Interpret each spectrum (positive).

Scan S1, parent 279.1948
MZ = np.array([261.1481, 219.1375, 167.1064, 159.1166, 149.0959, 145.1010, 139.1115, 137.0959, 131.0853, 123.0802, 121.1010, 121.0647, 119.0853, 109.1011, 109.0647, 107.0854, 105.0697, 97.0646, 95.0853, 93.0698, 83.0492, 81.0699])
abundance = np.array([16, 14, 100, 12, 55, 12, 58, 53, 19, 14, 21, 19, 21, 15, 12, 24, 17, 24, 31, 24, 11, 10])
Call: By mass alone: 159.1166 C12H15+, 149.0959 C10H13O+, 139.1115 C9H15O+, 137.0959 C9H13O+, 131.0853 C10H11+, 123.0802 C8H11O+, 121.1010 C9H13+, 121.0647 C8H9O+, 119.0853 C9H11+, 109.1011 C8H13+, 109.0647 C7H9O+, 107.0854 C8H11+, 105.0697 C8H9+, 97.0646 C6H9O+, 95.0853 C7H11+, 93.0698 C7H9+, 83.0492 C5H7O+, 81.0699 C6H9+. Elutes at 415 s.

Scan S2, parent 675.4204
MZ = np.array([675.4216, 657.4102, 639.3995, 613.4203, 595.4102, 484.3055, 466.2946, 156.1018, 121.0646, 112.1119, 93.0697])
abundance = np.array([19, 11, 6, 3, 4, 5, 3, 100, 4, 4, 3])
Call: By mass alone: 156.1018 C8H14NO2+. Elutes at 424 s.

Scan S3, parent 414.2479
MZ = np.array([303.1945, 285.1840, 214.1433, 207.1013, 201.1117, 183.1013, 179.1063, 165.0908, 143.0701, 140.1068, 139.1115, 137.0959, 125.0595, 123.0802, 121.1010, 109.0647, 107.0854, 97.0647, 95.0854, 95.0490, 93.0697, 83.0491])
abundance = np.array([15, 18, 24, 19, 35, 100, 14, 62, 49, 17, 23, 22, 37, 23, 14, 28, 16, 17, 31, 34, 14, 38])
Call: By mass alone: 143.0701 C7H11O3+, 140.1068 C8H14NO+, 139.1115 C9H15O+, 137.0959 C9H13O+, 125.0595 C7H9O2+, 123.0802 C8H11O+, 121.1010 C9H13+, 109.0647 C7H9O+, 107.0854 C8H11+, 97.0647 C6H9O+, 95.0854 C7H11+, 95.0490 C6H7O+, 93.0697 C7H9+, 83.0491 C5H7O+. Elutes at 413 s.

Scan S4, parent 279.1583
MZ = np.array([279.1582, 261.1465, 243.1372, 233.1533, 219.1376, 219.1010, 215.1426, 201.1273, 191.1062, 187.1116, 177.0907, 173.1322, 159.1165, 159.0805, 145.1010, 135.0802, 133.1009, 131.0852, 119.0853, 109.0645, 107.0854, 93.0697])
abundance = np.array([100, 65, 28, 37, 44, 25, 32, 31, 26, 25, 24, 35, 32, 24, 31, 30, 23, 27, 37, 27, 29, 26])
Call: By mass alone: 173.1322 C13H17+, 159.1165 C12H15+, 135.0802 C9H11O+, 131.0852 C10H11+, 119.0853 C9H11+, 109.0645 C7H9O+, 107.0854 C8H11+, 93.0697 C7H9+. Elutes at 433 s.

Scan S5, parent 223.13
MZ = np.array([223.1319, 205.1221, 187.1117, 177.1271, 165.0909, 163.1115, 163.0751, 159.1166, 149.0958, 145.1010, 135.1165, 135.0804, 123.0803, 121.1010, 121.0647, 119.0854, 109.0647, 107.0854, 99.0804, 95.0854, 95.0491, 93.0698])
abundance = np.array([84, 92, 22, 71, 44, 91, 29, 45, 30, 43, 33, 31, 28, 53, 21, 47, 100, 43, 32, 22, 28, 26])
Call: By mass alone: 149.0958 C10H13O+, 99.0804 C6H11O+, 95.0854 C7H11+. Elutes at 421 s.

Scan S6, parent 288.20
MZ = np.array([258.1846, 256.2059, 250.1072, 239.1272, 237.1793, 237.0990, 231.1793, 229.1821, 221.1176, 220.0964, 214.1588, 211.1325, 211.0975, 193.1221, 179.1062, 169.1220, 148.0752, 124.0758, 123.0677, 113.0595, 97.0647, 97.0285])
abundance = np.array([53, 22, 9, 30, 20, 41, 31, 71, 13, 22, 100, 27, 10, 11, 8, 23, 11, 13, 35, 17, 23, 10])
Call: By mass alone: 169.1220 C10H17O2+, 113.0595 C6H9O2+, 97.0647 C6H9O+. Elutes at 432 s.

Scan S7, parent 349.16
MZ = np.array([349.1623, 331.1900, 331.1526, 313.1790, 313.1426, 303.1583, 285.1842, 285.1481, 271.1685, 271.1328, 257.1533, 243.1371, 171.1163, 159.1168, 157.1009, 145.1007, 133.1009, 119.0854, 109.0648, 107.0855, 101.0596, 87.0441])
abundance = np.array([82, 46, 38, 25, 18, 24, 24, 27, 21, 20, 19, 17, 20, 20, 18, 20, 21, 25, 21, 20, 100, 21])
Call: By mass alone: 171.1163 C13H15+, 159.1168 C12H15+, 157.1009 C12H13+, 119.0854 C9H11+, 109.0648 C7H9O+, 107.0855 C8H11+, 101.0596 C5H9O2+, 87.0441 C4H7O2+. Elutes at 435 s.

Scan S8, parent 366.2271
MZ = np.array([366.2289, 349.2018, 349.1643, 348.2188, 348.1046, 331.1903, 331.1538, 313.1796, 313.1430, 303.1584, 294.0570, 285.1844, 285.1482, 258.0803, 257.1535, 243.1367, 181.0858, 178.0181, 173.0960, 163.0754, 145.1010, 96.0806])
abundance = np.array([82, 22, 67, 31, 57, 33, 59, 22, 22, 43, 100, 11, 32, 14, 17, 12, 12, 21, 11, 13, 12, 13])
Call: By mass alone: 96.0806 C6H10N+. Elutes at 416 s.

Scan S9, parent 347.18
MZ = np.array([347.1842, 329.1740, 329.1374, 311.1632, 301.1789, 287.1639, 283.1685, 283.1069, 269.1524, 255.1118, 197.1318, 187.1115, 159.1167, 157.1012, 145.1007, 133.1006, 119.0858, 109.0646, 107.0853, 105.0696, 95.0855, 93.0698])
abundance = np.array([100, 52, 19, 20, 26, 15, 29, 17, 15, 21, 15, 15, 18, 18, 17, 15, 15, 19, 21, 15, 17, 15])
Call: By mass alone: 159.1167 C12H15+, 157.1012 C12H13+, 119.0858 C9H11+, 109.0646 C7H9O+, 107.0853 C8H11+, 105.0696 C8H9+, 95.0855 C7H11+, 93.0698 C7H9+. Elutes at 428 s.

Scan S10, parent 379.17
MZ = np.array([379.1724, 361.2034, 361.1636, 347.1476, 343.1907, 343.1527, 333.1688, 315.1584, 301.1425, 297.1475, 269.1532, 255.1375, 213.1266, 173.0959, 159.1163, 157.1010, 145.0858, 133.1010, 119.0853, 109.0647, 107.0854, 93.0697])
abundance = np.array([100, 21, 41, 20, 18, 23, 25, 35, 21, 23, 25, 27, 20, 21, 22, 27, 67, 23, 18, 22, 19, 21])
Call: By mass alone: 159.1163 C12H15+, 157.1010 C12H13+, 119.0853 C9H11+, 109.0647 C7H9O+, 107.0854 C8H11+, 93.0697 C7H9+. Elutes at 411 s.

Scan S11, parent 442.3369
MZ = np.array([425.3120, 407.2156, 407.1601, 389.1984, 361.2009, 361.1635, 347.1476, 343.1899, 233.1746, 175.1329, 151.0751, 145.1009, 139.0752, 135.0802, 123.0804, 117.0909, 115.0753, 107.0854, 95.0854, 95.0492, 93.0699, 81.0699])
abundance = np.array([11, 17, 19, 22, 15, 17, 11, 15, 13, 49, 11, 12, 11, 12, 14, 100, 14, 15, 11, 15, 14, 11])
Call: By mass alone: 135.0802 C9H11O+, 123.0804 C8H11O+, 117.0909 C6H13O2+, 115.0753 C6H11O2+, 107.0854 C8H11+, 95.0854 C7H11+, 95.0492 C6H7O+, 93.0699 C7H9+, 81.0699 C6H9+. Elutes at 423 s.

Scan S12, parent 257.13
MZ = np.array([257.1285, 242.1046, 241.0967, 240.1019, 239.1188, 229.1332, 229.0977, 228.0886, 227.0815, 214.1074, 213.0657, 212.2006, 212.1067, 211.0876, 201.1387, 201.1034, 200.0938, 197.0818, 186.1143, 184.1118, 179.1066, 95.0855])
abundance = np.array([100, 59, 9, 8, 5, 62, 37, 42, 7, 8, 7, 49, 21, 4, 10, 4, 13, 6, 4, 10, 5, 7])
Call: By mass alone: 95.0855 C7H11+. Elutes at 435 s.

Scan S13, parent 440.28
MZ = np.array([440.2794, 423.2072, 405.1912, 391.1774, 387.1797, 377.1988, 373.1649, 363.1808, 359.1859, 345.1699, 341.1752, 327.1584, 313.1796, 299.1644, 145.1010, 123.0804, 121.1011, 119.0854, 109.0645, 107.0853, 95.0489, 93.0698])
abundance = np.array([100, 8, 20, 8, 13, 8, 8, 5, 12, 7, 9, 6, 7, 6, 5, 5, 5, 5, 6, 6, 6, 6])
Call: By mass alone: 123.0804 C8H11O+, 121.1011 C9H13+, 119.0854 C9H11+, 109.0645 C7H9O+, 107.0853 C8H11+, 95.0489 C6H7O+, 93.0698 C7H9+. Elutes at 422 s.

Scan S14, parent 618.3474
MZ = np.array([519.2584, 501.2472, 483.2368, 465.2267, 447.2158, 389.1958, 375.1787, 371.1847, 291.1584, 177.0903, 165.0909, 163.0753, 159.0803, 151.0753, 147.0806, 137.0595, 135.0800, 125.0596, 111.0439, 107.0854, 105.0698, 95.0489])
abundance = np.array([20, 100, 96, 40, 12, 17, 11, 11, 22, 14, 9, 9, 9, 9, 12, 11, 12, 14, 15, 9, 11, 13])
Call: By mass alone: 151.0753 C9H11O2+, 135.0800 C9H11O+, 125.0596 C7H9O2+, 111.0439 C6H7O2+, 107.0854 C8H11+, 105.0698 C8H9+, 95.0489 C6H7O+. Elutes at 429 s.

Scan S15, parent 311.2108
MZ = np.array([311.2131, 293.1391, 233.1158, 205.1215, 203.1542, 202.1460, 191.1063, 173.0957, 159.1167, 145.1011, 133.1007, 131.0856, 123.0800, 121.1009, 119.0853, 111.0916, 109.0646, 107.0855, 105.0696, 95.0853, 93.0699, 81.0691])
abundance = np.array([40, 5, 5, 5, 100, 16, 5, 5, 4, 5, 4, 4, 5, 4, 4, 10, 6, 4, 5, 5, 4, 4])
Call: By mass alone: 111.0916 C6H11N2+, 109.0646 C7H9O+, 95.0853 C7H11+. Elutes at 434 s.
